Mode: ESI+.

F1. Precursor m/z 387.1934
[147.117,0.04] C11H15+
[175.016,1.00] C6H8O4P+
[176.019,0.06]
[181.026,0.03]
[193.027,0.04]
[227.046,0.08] C10H12O4P+ (loss of C9H20O2)
[231.078,0.13] C10H16O4P+ (loss of C9H16O2)
[275.067,0.13] C11H16O6P+ (loss of C8H16)
[331.130,0.43] C15H24O6P+ (loss of C4H8)
[332.133,0.06]
Annotation: Best ion formula, uncertain: C19H32O6P+. Estimated probability 0.66. Elutes at 5.8 min.
Candidates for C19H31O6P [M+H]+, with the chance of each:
- CC(C)(C)c1ccc(OP2(=O)OCC(CO)(CO)CO2)c(C(C)(C)C)c1 (in silico) 18%
- other 82%

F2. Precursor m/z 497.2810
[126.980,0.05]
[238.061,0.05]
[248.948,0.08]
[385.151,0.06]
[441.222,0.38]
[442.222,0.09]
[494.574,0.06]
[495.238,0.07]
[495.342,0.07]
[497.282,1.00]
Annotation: Best ion formula, uncertain: C28H43NaO4P+. Another ion of the same compound would help confirm this. Elutes at 8.8 min.

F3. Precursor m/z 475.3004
[251.048,1.00]
[252.053,0.17]
[307.111,0.96] C16H20O4P+ (loss of C12H24)
[307.158,0.05]
[308.114,0.20]
[363.174,0.78] C20H28O4P+ (loss of C8H16)
[364.177,0.17]
[419.235,0.15] C24H36O4P+ (loss of C4H8)
[473.199,0.04]
[475.307,0.05]
Annotation: Best ion formula, uncertain: C28H44O4P+. Likely class: Organic phosphoric acids and derivatives. Estimated probability 0.90. Elutes at 8.8 min.

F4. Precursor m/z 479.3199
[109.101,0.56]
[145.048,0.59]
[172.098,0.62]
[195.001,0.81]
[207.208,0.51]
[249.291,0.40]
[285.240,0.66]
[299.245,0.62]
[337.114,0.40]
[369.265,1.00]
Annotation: Best ion formula, uncertain: C24H47O9+. A better scan would help confirm this. Some main peaks are unassigned, so the spectrum may be mixed. Elutes at 6.2 min.

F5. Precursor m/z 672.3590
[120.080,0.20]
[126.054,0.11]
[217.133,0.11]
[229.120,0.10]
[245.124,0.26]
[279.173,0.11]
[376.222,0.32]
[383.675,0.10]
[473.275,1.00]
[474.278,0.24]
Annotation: Tentative formulas, best first: C33H54NO13+ (88% of fragment height). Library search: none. Elutes at 4.6 min.

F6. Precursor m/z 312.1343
[167.060,0.75] C11H7N2+ (loss of C6H11NO3)
[168.064,0.12]
[181.077,0.09] C12H9N2+ (loss of C5H9NO3)
[185.070,1.00] C11H9N2O+ (loss of C6H9NO2)
[186.072,0.21]
[195.054,0.20] C12H7N2O+ (loss of C5H11NO2)
[213.064,0.19] C12H9N2O2+ (loss of C5H9NO)
[248.120,0.23] C16H14N3+ (loss of CH2O2 + H2O)
[266.128,0.61] C16H16N3O+ (loss of CH2O2)
[267.134,0.13]
Annotation: [M+H]+ of C17H17N3O3; best candidate, uncertain: CC(C)C(NC(=O)c1cc2c(cn1)[nH]c1ccccc12)C(=O)O. Estimated probability 0.55. Elutes at 5.7 min.
Candidates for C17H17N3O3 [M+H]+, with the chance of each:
- CC(C)C(NC(=O)c1cc2c(cn1)[nH]c1ccccc12)C(=O)O 55%
- CC(C)C(NC(=O)c1nccc2c1[nH]c1ccccc12)C(=O)O (in silico) 5%
- other 40%

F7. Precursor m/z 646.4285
[207.138,0.10]
[216.103,0.08] C13H14NO2+
[234.149,0.21]
[280.154,0.20]
[474.285,0.18] C25H41NNaO6+ (loss of C10H20O2)
[534.302,0.19] C27H45NNaO8+ (loss of C8H16)
[535.306,0.13]
[586.407,0.39] C33H57NNaO6+ (loss of C2H4O2)
[587.411,0.10]
[646.427,1.00] precursor
Annotation: Best ion formula, uncertain: C35H61NNaO8+. A better scan would help confirm this. Estimated probability 0.74. Elutes at 9.3 min.

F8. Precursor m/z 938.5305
[110.072,0.17] C5H8N3+
[426.211,0.11]
[513.236,0.08]
[622.392,0.06]
[632.373,0.08]
[641.299,0.08]
[778.438,0.08]
[921.500,0.05] C42H69N10O13+ (loss of NH3)
[936.508,0.05]
[938.530,1.00] precursor
Annotation: Ion C42H72N11O13+, likely [M+H]+ of C42H71N11O13; structure open. Likely class: Polypeptides. Estimated probability 0.79. Elutes at 5.1 min.
Candidates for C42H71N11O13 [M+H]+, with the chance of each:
- CCCCCCCCCCCCCC(=O)NC(CO)C(=O)NCC(=O)NC(C)C(=O)NC(CO)C(=O)NC(Cc1cnc[nH]1)C(=O)NC(CCC(N)=O)C(=O)NC(CCC(N)=O)C(=O)OC (in silico) 10%
- other 90%

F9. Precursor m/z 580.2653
[155.011,0.10] C3H8O5P+
[211.031,0.13]
[234.976,0.35] C3H9O8P2+
[240.134,0.17] C9H23NO4P+
[255.135,0.11] C10H24O5P+
[285.242,1.00] C17H33O3+
[286.245,0.28]
[291.007,0.15]
[327.021,0.16] C6H17O11P2+
[501.198,0.13]
Annotation: Ion C22H48NO12P2+, likely [M+H]+ of C22H47NO12P2; structure open. Likely class: Glycerophospholipids. A better scan would help confirm this. Estimated probability 0.84. Elutes at 5.7 min.
Candidates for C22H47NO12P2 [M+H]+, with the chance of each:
- CCCCCCCCCCCCCC(=O)OCC(O)COP(=O)(O)OCC(O)COP(=O)(O)OCCN (in silico) 11%
- CCCCCCCCCCCCCC(=O)OC(CO)COP(=O)(O)OCC(O)COP(=O)(O)OCCN (in silico) 6%
- other 83%

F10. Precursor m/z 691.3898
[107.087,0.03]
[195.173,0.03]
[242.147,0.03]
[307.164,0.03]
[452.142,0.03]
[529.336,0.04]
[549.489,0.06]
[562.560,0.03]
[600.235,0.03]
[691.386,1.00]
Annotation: Best ion formula, uncertain: C32H60NaO14+. Another ion of the same compound would help confirm this. Elutes at 6.9 min.

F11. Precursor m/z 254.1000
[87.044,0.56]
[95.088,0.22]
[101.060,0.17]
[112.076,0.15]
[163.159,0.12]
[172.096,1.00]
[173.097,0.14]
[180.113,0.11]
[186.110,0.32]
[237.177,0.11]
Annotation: Fragments with one fitting formula: 87.044 C4H7O2+. No formula scored well. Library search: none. Elutes at 9.2 min.

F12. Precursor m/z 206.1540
[77.040,0.11] C6H5+ (loss of C7H15NO)
[87.048,0.09]
[99.918,0.09]
[101.062,0.09]
[103.054,0.34] C8H7+ (loss of C5H13NO)
[105.069,1.00] C8H9+ (loss of C5H11NO)
[106.072,0.18]
[110.071,0.12]
[125.034,0.10]
[161.071,0.09]
Annotation: Best ion formula, uncertain: C13H20NO+. Estimated probability 0.83. Elutes at 4.9 min.

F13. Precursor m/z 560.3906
[181.123,0.13] C11H17O2+
[184.885,0.11]
[197.082,0.13] C10H13O4+
[276.123,0.12]
[446.247,0.19] C23H37NNaO6+ (loss of C8H18)
[447.255,0.13]
[448.267,0.17] C23H39NNaO6+ (loss of C8H16)
[500.365,0.20]
[558.374,0.43]
[560.389,1.00] precursor
Annotation: Best ion formula, uncertain: C31H55NNaO6+. A better scan would help confirm this. Estimated probability 0.72. Elutes at 9.4 min.

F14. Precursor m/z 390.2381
[84.083,0.08]
[105.069,0.11] C8H9+
[118.089,0.09]
[119.073,0.08]
[120.081,0.31] C8H10N+
[132.080,0.44] C9H10N+
[188.143,1.00] C13H18N+
[231.150,0.24] C14H19N2O+ (loss of C7H13NO3)
[245.164,0.15] C15H21N2O+ (loss of C6H11NO3)
[277.155,0.38] C15H21N2O3+ (loss of C6H11NO)
Annotation: Best ion formula, uncertain: C21H32N3O4+. Estimated probability 0.78. Elutes at 4.6 min.

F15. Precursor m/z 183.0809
[77.038,0.16] C6H5+ phenyl
[97.967,0.03]
[105.033,1.00] C7H5O+ benzoyl
[106.036,0.16]
[147.038,0.04]
Annotation: Likely Benzophenone, O=C(c1ccccc1)c1ccccc1 (C13H10O, [M+H]+). Likely class: Benzene and substituted derivatives. Estimated probability 0.85. Elutes at 5.8 min.
Candidates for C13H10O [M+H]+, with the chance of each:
- Benzophenone, O=C(c1ccccc1)c1ccccc1 85%
- other 15%

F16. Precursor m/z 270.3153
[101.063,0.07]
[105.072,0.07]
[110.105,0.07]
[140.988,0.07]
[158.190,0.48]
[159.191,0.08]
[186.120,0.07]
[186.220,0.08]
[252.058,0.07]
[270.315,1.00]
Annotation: Best ion formula, uncertain: C18H40N+. Elutes at 6.2 min.

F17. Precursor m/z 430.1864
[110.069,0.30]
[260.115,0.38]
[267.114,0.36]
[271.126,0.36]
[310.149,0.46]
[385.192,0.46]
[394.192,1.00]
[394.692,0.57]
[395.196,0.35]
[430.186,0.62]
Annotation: No formula scored well. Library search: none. Elutes at 4.6 min.

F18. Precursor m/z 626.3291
[116.070,0.16]
[183.149,0.42] C10H19N2O+
[206.056,0.19] C9H8N3O3+
[211.144,0.46] C11H19N2O2+
[273.134,1.00]
[301.128,0.62]
[326.209,0.17]
[398.180,0.20]
[623.026,0.48]
[624.032,0.22]
Annotation: Ion C31H44N7O7+, likely [M+H]+ of C31H43N7O7; structure open. A better scan would help confirm this. Estimated probability 0.79. Elutes at 4.7 min.

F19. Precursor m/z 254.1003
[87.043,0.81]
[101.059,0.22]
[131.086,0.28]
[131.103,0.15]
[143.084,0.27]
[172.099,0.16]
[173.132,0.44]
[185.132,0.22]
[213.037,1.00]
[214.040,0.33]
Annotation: Fragments with one fitting formula: 87.043 C4H7O2+. No formula scored well. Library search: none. Elutes at 7.4 min.

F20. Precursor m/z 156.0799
[77.037,0.14] C6H5+ (loss of C5H5N)
[78.030,0.08]
[105.041,0.08]
[113.021,0.09]
[128.064,0.30]
[130.069,0.07]
[140.050,0.07] C10H6N+ (loss of CH4)
[142.078,0.07]
[154.066,0.08]
[156.081,1.00] precursor
Annotation: Ion C11H10N+, likely [M+H]+ of C11H9N; structure open. Estimated probability 0.79. Elutes at 9.8 min.
Candidates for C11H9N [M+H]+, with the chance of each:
- 4-phenylpyridine, c1ccc(-c2ccncc2)cc1 43%
- 2-Phenylpyridine, c1ccc(-c2ccccn2)cc1 5%
- other 52%

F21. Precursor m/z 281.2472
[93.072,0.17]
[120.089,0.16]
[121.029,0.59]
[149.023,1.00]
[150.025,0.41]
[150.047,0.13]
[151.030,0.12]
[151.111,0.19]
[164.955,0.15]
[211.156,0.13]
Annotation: Best ion formula, uncertain: C18H33O2+. A better scan would help confirm this. Some main peaks are unassigned, so the spectrum may be mixed. Elutes at 7.5 min.

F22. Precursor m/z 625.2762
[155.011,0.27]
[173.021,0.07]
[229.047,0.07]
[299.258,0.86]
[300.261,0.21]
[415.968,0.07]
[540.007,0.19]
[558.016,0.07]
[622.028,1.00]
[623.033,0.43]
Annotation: Ion C24H51O14P2+, likely [M+H]+ of C24H50O14P2; structure open. Some main peaks are unassigned, so the spectrum may be mixed. Elutes at 6.1 min.

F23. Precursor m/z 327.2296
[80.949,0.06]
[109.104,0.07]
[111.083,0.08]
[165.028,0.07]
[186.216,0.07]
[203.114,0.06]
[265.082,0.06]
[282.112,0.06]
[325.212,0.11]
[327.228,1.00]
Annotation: Best ion formula, uncertain: C22H31O2+. A better scan would help confirm this. Elutes at 7.3 min.

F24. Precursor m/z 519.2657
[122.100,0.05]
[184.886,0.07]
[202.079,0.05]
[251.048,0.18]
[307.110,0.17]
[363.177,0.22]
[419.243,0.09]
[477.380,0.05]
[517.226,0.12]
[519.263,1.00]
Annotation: No formula scored well. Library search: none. Elutes at 8.8 min.

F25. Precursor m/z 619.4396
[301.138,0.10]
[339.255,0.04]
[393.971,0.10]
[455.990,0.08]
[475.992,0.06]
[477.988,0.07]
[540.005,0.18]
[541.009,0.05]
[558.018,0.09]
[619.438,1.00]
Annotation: Best ion formula, uncertain: C31H64NaO10+. Another ion of the same compound would help confirm this. Elutes at 7.7 min.

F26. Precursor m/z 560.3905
[177.086,0.06]
[181.123,0.07] C11H17O2+
[236.129,0.10] C13H18NO3+
[336.138,0.08]
[403.199,0.06]
[448.265,0.21] C23H39NNaO6+ (loss of C8H16)
[449.277,0.08]
[500.367,0.08] C29H51NNaO4+ (loss of C2H4O2)
[558.382,0.10]
[560.389,1.00]
Annotation: Best ion formula, uncertain: C31H55NNaO6+. A better scan would help confirm this. Estimated probability 0.70. Elutes at 9.3 min.

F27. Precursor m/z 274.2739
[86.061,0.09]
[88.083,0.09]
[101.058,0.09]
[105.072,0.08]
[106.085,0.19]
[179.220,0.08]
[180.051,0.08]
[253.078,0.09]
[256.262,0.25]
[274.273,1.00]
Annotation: Best ion formula, uncertain: C16H36NO2+. Elutes at 5.3 min.

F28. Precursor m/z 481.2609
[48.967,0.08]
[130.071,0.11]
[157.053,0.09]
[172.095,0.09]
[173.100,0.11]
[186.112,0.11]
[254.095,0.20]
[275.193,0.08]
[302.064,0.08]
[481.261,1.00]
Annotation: Best ion formula, uncertain: C22H42O9P+. Another ion of the same compound would help confirm this. Elutes at 6.4 min.

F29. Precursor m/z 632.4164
[460.265,0.15] C24H39NNaO6+ (loss of C10H20O2)
[461.272,0.08]
[520.289,0.20] C26H43NNaO8+ (loss of C8H16)
[521.284,0.13]
[554.406,0.09]
[572.396,0.15]
[573.400,0.12]
[630.345,0.08]
[630.396,0.11]
[632.414,1.00] precursor
Annotation: Best ion formula, uncertain: C34H59NNaO8+. A better scan would help confirm this. Estimated probability 0.73. Elutes at 8.7 min.

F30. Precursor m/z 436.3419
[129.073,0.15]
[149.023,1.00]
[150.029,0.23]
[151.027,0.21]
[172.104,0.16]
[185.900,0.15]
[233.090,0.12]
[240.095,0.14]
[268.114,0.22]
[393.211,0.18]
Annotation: Best ion formula, uncertain: C26H46NO4+. Some main peaks are unassigned, so the spectrum may be mixed. Elutes at 9.5 min.

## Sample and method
Source given for the study: environmental samples
MS platform: maXis
Preparation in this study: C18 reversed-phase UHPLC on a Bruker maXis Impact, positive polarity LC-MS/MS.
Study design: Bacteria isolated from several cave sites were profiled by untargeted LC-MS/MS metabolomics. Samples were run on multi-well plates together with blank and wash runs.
Sample: material: bacterial isolate; setting: cave
Project: Cave Bacteria Metabolic Profiling
MassIVE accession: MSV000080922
